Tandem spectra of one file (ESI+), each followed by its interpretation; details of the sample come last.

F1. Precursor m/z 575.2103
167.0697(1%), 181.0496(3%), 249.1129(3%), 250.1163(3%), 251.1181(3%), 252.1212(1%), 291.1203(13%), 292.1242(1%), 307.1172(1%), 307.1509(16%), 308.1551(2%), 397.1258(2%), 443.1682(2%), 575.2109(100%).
Tentatively Lyoniside, COc1cc(C2c3c(cc(OC)c(O)c3OC)CC(CO)C2COC2OCC(O)C(O)C2O)cc(OC)c1O or a related isomer (C27H36O12, [M+Na]+). It comes off at 2.0 min.
Peak formulas, by exact mass: 167.0697 C9H11O3+; 181.0496 C9H9O4+; 249.1129 C14H17O4+; 291.1203 C14H20NaO5+; 307.1509 C15H24NaO5+; 397.1258 C20H22NaO7+; 443.1682 C22H28NaO8+; 575.2109 C27H36NaO12+ (precursor)
Structure candidates for C27H36O12 [M+Na]+, most likely first: Lyoniside, COc1cc(C2c3c(cc(OC)c(O)c3OC)CC(CO)C2COC2OCC(O)C(O)C2O)cc(OC)c1O 0.18; COc1cc(C2c3c(cc(OC)c(OC4OCC(O)C(O)C4O)c3OC)CC(CO)C2CO)cc(OC)c1O 0.05; none of these 0.77

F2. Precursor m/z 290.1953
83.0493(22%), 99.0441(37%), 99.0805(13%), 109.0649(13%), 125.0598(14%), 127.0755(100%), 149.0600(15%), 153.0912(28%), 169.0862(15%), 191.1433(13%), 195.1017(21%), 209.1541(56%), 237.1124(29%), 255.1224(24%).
Ion C14H28NO5+, likely [M+NH4]+ of C14H24O5; structure open. It comes off at 1.9 min.
Peak formulas, by exact mass: 83.0493 C5H7O+; 99.0441 C5H7O2+; 99.0805 C6H11O+; 109.0649 C7H9O+; 125.0598 C7H9O2+; 127.0755 C7H11O2+; 149.0600 C9H9O2+; 153.0912 C9H13O2+; 191.1433 C13H19O+ loss of CH9NO4; 195.1017 C11H15O3+ loss of C3H13NO2; 209.1541 C13H21O2+ loss of CH7NO3

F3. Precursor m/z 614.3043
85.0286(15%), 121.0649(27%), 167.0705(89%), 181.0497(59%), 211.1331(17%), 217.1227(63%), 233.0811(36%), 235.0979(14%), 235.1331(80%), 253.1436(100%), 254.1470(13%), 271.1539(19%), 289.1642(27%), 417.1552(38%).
Tentatively CC(CC=CCC(C)C(CC(=O)O)OC1OC(COC2OC(C)C(O)C(O)C2O)C(O)C(O)C1O)C(O)CC(=O)O or a related isomer (C26H44O15, [M+NH4]+). It comes off at 2.0 min.
Peak formulas, by exact mass: 85.0286 C4H5O2+; 121.0649 C8H9O+; 167.0705 C9H11O3+; 181.0497 C9H9O4+; 211.1331 C12H19O3+; 217.1227 C14H17O2+; 233.0811 C13H13O4+; 235.0979 C13H15O4+; 235.1331 C14H19O3+; 253.1436 C14H21O4+; 271.1539 C14H23O5+; 289.1642 C14H25O6+
Structure candidates for C26H44O15 [M+NH4]+, most likely first: CC(CC=CCC(C)C(CC(=O)O)OC1OC(COC2OC(C)C(O)C(O)C2O)C(O)C(O)C1O)C(O)CC(=O)O 0.12; none of these 0.88

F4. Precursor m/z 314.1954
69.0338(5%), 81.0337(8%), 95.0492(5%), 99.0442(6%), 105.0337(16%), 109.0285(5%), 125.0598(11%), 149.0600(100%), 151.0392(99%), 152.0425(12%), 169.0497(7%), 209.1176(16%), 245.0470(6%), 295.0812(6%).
Ion formula probably C16H28NO5+. It comes off at 2.1 min.
Peak formulas, by exact mass: 69.0338 C4H5O+; 81.0337 C5H5O+; 95.0492 C6H7O+; 99.0442 C5H7O2+; 105.0337 C7H5O+; 109.0285 C6H5O2+; 125.0598 C7H9O2+; 149.0600 C9H9O2+; 151.0392 C8H7O3+; 169.0497 C8H9O4+; 209.1176 C12H17O3+
Structure candidates for C16H24O5 [M+NH4]+, most likely first: 2-[2-(2-propan-2-yloxyethoxy)ethoxy]ethyl benzoate, CC(C)OCCOCCOCCOC(=O)c1ccccc1 0.08; 2-[2-(2-propoxyethoxy)ethoxy]ethyl benzoate, CCCOCCOCCOCCOC(=O)c1ccccc1 (in silico) 0.03; none of these 0.89

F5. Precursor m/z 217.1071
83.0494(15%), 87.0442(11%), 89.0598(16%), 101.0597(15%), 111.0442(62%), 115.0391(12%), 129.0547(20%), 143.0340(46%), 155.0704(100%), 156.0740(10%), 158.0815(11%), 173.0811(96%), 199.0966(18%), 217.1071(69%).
[M+H]+ of C10H16O5; best candidate, uncertain: Lactone G (AA-DEG), O=C1CCCCC(=O)OCCOCCO1. It comes off at 2.0 min.
Peak formulas, by exact mass: 83.0494 C5H7O+; 87.0442 C4H7O2+; 89.0598 C4H9O2+; 101.0597 C5H9O2+; 111.0442 C6H7O2+; 115.0391 C5H7O3+; 129.0547 C6H9O3+ loss of C4H8O2; 143.0340 C6H7O4+ loss of C4H10O; 155.0704 C8H11O3+ loss of C2H6O2; 173.0811 C8H13O4+ loss of C2H4O; 199.0966 C10H15O4+ loss of H2O; 217.1071 C10H17O5+ (precursor)
Structure candidates for C10H16O5 [M+H]+, most likely first: Lactone G (AA-DEG), O=C1CCCCC(=O)OCCOCCO1 0.60; none of these 0.40

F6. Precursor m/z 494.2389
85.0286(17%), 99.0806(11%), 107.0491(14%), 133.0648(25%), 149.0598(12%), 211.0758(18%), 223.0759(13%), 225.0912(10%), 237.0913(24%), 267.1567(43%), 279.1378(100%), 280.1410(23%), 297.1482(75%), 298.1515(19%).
Ion C25H36NO9+, likely [M+NH4]+ of C25H32O9; structure open. It comes off at 2.1 min.
Peak formulas, by exact mass: 85.0286 C4H5O2+; 99.0806 C6H11O+; 107.0491 C7H7O+; 133.0648 C9H9O+; 149.0598 C9H9O2+; 211.0758 C14H11O2+; 223.0759 C15H11O2+; 225.0912 C15H13O2+; 237.0913 C16H13O2+; 297.1482 C19H21O3+

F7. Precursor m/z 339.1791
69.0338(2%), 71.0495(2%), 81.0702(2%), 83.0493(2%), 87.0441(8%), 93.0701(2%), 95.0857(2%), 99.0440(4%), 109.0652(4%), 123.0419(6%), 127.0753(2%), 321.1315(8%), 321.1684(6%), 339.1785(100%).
Mass differences fit H2O to 321.1684. Small ions: 109.0652 C7H9O+, 95.0857 C7H11+, 93.0701 C7H9+, 87.0441 C4H7O2+, 81.0702 C6H9+, 71.0495 C4H7O+, 69.0338 C4H5O+. It comes off at 1.9 min.

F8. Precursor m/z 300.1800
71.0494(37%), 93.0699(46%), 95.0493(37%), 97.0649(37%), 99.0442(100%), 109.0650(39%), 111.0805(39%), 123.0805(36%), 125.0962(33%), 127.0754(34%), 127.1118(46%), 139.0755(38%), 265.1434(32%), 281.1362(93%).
Ion formula probably C15H26NO5+. It comes off at 2.0 min.
Peak formulas, by exact mass: 71.0494 C4H7O+; 93.0699 C7H9+; 95.0493 C6H7O+; 97.0649 C6H9O+; 99.0442 C5H7O2+; 109.0650 C7H9O+; 111.0805 C7H11O+; 123.0805 C8H11O+; 125.0962 C8H13O+; 127.0754 C7H11O2+; 127.1118 C8H15O+; 139.0755 C8H11O2+; 265.1434 C15H21O4+ loss of H2O + NH3

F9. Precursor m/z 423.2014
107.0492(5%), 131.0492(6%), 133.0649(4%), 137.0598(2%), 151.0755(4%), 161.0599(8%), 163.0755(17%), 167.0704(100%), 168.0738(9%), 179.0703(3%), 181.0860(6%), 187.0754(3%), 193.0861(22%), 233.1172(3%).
[M+H]+ of C22H30O8; best candidate, uncertain: 5,5'-Dimethoxysecoisolariciresinol, COc1cc(CC(CO)C(CO)Cc2cc(OC)c(O)c(OC)c2)cc(OC)c1O. Likely class: Dibenzylbutane lignans. It comes off at 2.1 min.
Peak formulas, by exact mass: 107.0492 C7H7O+; 131.0492 C9H7O+; 151.0755 C9H11O2+; 161.0599 C10H9O2+; 163.0755 C10H11O2+; 167.0704 C9H11O3+; 181.0860 C10H13O3+; 193.0861 C11H13O3+
Structure candidates for C22H30O8 [M+H]+, most likely first: 5,5'-Dimethoxysecoisolariciresinol, COc1cc(CC(CO)C(CO)Cc2cc(OC)c(O)c(OC)c2)cc(OC)c1O 0.56; COc1cc(CC(O)C(O)CC(O)CCc2cc(OC)c(O)c(OC)c2)ccc1O 0.04; none of these 0.40

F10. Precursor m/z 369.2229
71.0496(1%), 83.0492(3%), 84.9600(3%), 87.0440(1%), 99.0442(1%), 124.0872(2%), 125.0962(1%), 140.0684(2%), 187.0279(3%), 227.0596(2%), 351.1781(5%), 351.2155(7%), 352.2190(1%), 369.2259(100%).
Ion formula probably C18H34NaO6+. This scan alone may not settle the call. It comes off at 1.9 min.

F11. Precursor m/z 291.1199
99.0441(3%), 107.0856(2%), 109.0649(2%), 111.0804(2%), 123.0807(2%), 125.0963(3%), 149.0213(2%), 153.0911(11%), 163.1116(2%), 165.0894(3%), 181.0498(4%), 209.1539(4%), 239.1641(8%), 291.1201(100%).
Ion formula probably C14H20NaO5+. May be an in-source fragment. It comes off at 2.1 min.
Peak formulas, by exact mass: 99.0441 C5H7O2+; 107.0856 C8H11+; 109.0649 C7H9O+; 111.0804 C7H11O+; 123.0807 C8H11O+; 125.0963 C8H13O+; 149.0213 C6H6NaO3+; 153.0911 C9H13O2+; 163.1116 C11H15O+; 165.0894 C8H14NaO2+; 181.0498 C9H9O4+; 291.1201 C14H20NaO5+ (precursor)

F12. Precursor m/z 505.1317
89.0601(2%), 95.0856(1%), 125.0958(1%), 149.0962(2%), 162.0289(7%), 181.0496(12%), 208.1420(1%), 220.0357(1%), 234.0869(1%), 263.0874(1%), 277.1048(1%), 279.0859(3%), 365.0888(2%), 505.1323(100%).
Tentatively 4-Hydroxy-2-methoxyphenol 1-O-(6-O-syringoyl)glucoside, COc1cc(O)ccc1OC1OC(COC(=O)c2cc(OC)c(O)c(OC)c2)C(O)C(O)C1O or a related isomer (C22H26O12, [M+Na]+). Likely class: Tannins. It comes off at 2.1 min.
Peak formulas, by exact mass: 89.0601 C4H9O2+; 95.0856 C7H11+; 125.0958 C8H13O+; 149.0962 C10H13O+; 162.0289 C7H7NaO3+•; 181.0496 C9H9O4+; 263.0874 C21H11+; 277.1048 C13H18NaO5+; 365.0888 C17H17O9+; 505.1323 C22H26NaO12+ (precursor)
Structure candidates for C22H26O12 [M+Na]+, most likely first: 4-Hydroxy-2-methoxyphenol 1-O-(6-O-syringoyl)glucoside, COc1cc(O)ccc1OC1OC(COC(=O)c2cc(OC)c(O)c(OC)c2)C(O)C(O)C1O 0.34; COc1cc(OC2OC(COC(=O)c3cc(OC)c(O)c(OC)c3)C(O)C(O)C2O)ccc1O 0.20; none of these 0.46

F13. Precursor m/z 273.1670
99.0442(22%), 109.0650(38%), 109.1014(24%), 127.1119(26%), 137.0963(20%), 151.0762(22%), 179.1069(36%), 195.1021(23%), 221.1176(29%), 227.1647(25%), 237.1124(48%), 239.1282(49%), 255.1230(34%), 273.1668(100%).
Composition C12H26NaO5+; not identified further. Another ion of the same compound would help confirm this. It comes off at 2.1 min.

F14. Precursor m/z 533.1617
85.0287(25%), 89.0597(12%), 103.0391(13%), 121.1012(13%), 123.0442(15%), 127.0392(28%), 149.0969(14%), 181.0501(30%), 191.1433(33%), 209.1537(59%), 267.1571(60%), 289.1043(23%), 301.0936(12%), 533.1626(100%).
Ion formula probably C24H30NaO12+. Another ion of the same compound would help confirm this. It comes off at 2.1 min.
Peak formulas, by exact mass: 85.0287 C4H5O2+; 89.0597 C4H9O2+; 103.0391 C4H7O3+; 121.1012 C9H13+; 123.0442 C7H7O2+; 127.0392 C6H7O3+; 149.0969 C10H13O+; 181.0501 C9H9O4+; 191.1433 C13H19O+; 209.1537 C13H21O2+; 267.1571 C13H24NaO4+; 289.1043 C14H18NaO5+; 301.0936 C13H17O8+; 533.1626 C24H30NaO12+ (precursor)

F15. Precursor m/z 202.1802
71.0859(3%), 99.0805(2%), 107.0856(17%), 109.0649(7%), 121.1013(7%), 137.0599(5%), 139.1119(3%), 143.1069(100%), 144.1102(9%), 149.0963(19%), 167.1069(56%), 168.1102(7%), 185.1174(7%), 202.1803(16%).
[M]+ of C11H24NO2, probably Hexanoylcholine, CCCCCC(=O)OCC[N+](C)(C)C. Likely class: Organonitrogen compounds. It comes off at 2.0 min.
Peak formulas, by exact mass: 107.0856 C8H11+ loss of C3H13NO2; 109.0649 C7H9O+ loss of C4H15NO; 121.1013 C9H13+ loss of C2H11NO2; 143.1069 C8H15O2+ (piece *CCOC(=O)CCCCC); 202.1803 C11H24NO2+ (precursor)
Structure candidates for C11H24NO2 [M]+, most likely first: Hexanoylcholine, CCCCCC(=O)OCC[N+](C)(C)C 0.72; none of these 0.28

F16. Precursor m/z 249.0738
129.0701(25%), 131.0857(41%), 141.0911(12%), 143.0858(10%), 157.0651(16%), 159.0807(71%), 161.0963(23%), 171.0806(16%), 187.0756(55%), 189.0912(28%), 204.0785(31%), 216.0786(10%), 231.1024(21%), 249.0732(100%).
Ion formula probably C11H14NaO5+. This scan alone may not settle the call. It comes off at 2.0 min.

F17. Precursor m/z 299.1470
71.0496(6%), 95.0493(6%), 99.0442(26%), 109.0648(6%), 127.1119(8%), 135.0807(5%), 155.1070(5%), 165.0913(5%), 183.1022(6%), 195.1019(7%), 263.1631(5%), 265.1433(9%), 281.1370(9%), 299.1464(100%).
Mass differences fit H2O to 281.1370. Formula candidates: C15H23O6+, score 0.82. The first would be C15H22O6 as [M+H]+. If C15H23O6+: main product ions: 281.1370 C15H21O5+, 195.1019 C11H15O3+, 183.1022 C10H15O3+, 165.0913 C10H13O2+, 155.1070 C9H15O2+, 135.0807 C9H11O+, 127.1119 C8H15O+, 109.0648 C7H9O+, 99.0442 C5H7O2+, 95.0493 C6H7O+, 71.0496 C4H7O+. It comes off at 2.0 min.

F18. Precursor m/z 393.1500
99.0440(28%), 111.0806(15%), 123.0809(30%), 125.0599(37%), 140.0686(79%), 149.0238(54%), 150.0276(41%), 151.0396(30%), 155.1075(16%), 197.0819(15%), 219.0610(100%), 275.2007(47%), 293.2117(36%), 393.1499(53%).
Small ions: 155.1075 C9H15O2+, 123.0809 C8H11O+. It comes off at 2.0 min.

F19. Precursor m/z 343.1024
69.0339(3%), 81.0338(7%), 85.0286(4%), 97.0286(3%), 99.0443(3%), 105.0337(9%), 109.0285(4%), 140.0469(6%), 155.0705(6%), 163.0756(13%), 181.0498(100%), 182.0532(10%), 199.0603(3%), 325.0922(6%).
Tentatively COc1cc(C(=O)OCC2OC(O)C(O)C(O)C2O)cc(OC)c1O or a related isomer (C15H20O10, [M+H-H2O]+). Likely class: Tannins. It comes off at 2.0 min.
Peak formulas, by exact mass: 81.0338 C5H5O+; 105.0337 C7H5O+; 109.0285 C6H5O2+; 155.0705 C8H11O3+; 163.0756 C10H11O2+; 181.0498 C9H9O4+; 325.0922 C15H17O8+ loss of H2O
Structure candidates, most likely first: COc1cc(C(=O)OCC2OC(O)C(O)C(O)C2O)cc(OC)c1O as [M+H-H2O]+ 0.55; Benzoic acid + 1O, 2MeO, O-Hex, COc1cc(C(=O)OC2OC(CO)C(O)C(O)C2O)cc(OC)c1O as [M+H-H2O]+ 0.09; COc1cc2cc(OC)c1OC1OC(COC2=O)C(O)C(O)C1O as [M+H]+ 0.03; none of these 0.33

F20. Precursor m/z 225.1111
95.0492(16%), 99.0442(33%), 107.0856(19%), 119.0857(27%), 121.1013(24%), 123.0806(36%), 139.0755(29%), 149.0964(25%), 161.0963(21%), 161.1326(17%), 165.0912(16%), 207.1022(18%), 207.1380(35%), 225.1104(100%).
Mass differences fit C2H4O2 to 165.0912, CH2O2 + H2O to 161.0963. Small ions: 121.1013 C9H13+, 119.0857 C9H11+, 107.0856 C8H11+. It comes off at 1.9 min.

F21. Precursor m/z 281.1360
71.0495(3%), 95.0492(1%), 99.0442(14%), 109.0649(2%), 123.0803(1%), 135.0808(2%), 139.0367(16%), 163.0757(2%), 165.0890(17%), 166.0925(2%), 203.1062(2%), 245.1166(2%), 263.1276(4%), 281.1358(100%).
Ion C13H22NaO5+, likely [M+Na]+ of C13H22O5; structure open. It comes off at 2.0 min.
Peak formulas, by exact mass: 71.0495 C4H7O+; 95.0492 C6H7O+; 99.0442 C5H7O2+; 109.0649 C7H9O+; 123.0803 C8H11O+; 135.0808 C9H11O+; 139.0367 C5H8NaO3+; 163.0757 C10H11O2+; 165.0890 C8H14NaO2+; 203.1062 C13H15O2+ loss of H7NaO3; 281.1358 C13H22NaO5+ (precursor)

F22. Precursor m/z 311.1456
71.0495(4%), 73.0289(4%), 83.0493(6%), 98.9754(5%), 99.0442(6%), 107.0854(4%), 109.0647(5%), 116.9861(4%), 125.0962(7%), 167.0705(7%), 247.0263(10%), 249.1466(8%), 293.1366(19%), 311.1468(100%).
Ion C14H24NaO6+, likely [M+Na]+ of C14H24O6; structure open. This scan alone may not settle the call. It comes off at 1.9 min.
Peak formulas, by exact mass: 71.0495 C4H7O+; 73.0289 C3H5O2+; 83.0493 C5H7O+; 99.0442 C5H7O2+; 107.0854 C8H11+; 109.0647 C7H9O+; 125.0962 C8H13O+; 167.0705 C9H11O3+; 249.1466 C13H22NaO3+ loss of CH2O3; 293.1366 C14H22NaO5+ loss of H2O; 311.1468 C14H24NaO6+ (precursor)
Structure candidates for C14H24O6 [M+Na]+, most likely first: 3,10-dihydroxy-4,9-dimethyldodec-6-enedioic acid, CC(CC=CCC(C)C(O)CC(=O)O)C(O)CC(=O)O 0.22; none of these 0.78

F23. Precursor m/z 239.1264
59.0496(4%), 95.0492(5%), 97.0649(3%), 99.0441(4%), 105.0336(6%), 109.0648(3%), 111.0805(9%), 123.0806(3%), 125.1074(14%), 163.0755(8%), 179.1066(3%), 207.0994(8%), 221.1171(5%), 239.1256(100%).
Mass differences fit H2O to 221.1171, CH4O to 207.0994, C2H4O2 to 179.1066. Small ions: 59.0496 C3H7O+. It comes off at 1.9 min.

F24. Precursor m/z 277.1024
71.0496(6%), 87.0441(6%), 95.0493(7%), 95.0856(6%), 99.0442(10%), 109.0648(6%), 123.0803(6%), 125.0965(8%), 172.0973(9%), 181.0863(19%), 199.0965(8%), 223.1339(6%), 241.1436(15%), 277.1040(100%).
Ion C13H18NaO5+, likely [M+Na]+ of C13H18O5; structure open. It comes off at 2.0 min.
Peak formulas, by exact mass: 71.0496 C4H7O+; 87.0441 C4H7O2+; 95.0493 C6H7O+; 95.0856 C7H11+; 99.0442 C5H7O2+; 109.0648 C7H9O+; 123.0803 C8H11O+; 125.0965 C8H13O+; 181.0863 C10H13O3+ loss of C3H5NaO2; 199.0965 C10H15O4+ loss of C3H3NaO; 277.1040 C13H18NaO5+ (precursor)

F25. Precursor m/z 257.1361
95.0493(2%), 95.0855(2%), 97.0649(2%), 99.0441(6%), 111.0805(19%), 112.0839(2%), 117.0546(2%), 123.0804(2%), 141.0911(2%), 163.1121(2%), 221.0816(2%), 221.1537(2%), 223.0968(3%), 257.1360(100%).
Ion C11H22NaO5+, likely [M+Na]+ of C11H22O5; structure open. Another ion of the same compound would help confirm this. It comes off at 1.9 min.
Peak formulas, by exact mass: 95.0493 C6H7O+; 95.0855 C7H11+; 97.0649 C6H9O+; 99.0441 C5H7O2+; 111.0805 C7H11O+; 117.0546 C5H9O3+; 123.0804 C8H11O+; 141.0911 C8H13O2+; 163.1121 C11H15O+ loss of H7NaO4; 257.1360 C11H22NaO5+ (precursor)

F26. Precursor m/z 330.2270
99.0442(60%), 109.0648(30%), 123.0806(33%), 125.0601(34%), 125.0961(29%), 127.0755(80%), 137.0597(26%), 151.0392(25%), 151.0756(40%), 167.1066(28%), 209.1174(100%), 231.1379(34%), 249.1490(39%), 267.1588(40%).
Ion formula probably C17H32NO5+. It comes off at 2.1 min.
Peak formulas, by exact mass: 99.0442 C5H7O2+; 109.0648 C7H9O+; 123.0806 C8H11O+; 125.0601 C7H9O2+; 125.0961 C8H13O+; 127.0755 C7H11O2+; 137.0597 C8H9O2+; 151.0392 C8H7O3+; 151.0756 C9H11O2+; 167.1066 C10H15O2+; 231.1379 C15H19O2+ loss of C2H13NO3; 249.1490 C15H21O3+ loss of C2H11NO2; 267.1588 C15H23O4+ loss of C2H9NO

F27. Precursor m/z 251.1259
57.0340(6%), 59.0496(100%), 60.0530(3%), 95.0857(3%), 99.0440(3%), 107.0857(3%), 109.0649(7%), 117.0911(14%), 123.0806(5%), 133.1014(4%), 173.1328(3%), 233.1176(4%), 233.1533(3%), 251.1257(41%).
Ion formula probably C14H19O4+. This scan alone may not settle the call. It comes off at 2.1 min.
Peak formulas, by exact mass: 57.0340 C3H5O+; 59.0496 C3H7O+; 109.0649 C7H9O+; 117.0911 C6H13O2+; 123.0806 C8H11O+; 233.1176 C14H17O3+ loss of H2O; 251.1257 C14H19O4+ (precursor)

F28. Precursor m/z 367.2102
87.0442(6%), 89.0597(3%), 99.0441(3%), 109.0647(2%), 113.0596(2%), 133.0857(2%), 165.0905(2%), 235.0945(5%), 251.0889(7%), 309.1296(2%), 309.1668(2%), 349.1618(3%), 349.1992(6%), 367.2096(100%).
Ion C18H32NaO6+, likely [M+Na]+ of C18H32O6; structure open. This scan alone may not settle the call. It comes off at 2.1 min.
Peak formulas, by exact mass: 87.0442 C4H7O2+; 89.0597 C4H9O2+; 99.0441 C5H7O2+; 109.0647 C7H9O+; 113.0596 C6H9O2+; 133.0857 C6H13O3+; 165.0905 C10H13O2+; 235.0945 C11H16NaO4+; 251.0889 C11H16NaO5+; 309.1296 C14H22NaO6+ loss of C4H10; 309.1668 C15H26NaO5+ loss of C3H6O; 349.1992 C18H30NaO5+ loss of H2O; 367.2096 C18H32NaO6+ (precursor)

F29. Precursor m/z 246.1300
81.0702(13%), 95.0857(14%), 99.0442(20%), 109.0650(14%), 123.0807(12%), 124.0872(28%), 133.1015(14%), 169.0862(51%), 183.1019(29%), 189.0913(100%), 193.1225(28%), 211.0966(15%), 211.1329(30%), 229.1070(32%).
Small ions: 133.1015 C10H13+, 95.0857 C7H11+, 81.0702 C6H9+. It comes off at 1.9 min.

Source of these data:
Sample origin: Homo sapiens
Acquired on: Q Exactive
Study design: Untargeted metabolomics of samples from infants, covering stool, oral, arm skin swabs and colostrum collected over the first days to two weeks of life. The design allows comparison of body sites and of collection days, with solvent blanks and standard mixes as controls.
Extract: ethanol-water (9:1)
Material: arm skin swab
Time: day 14
Method: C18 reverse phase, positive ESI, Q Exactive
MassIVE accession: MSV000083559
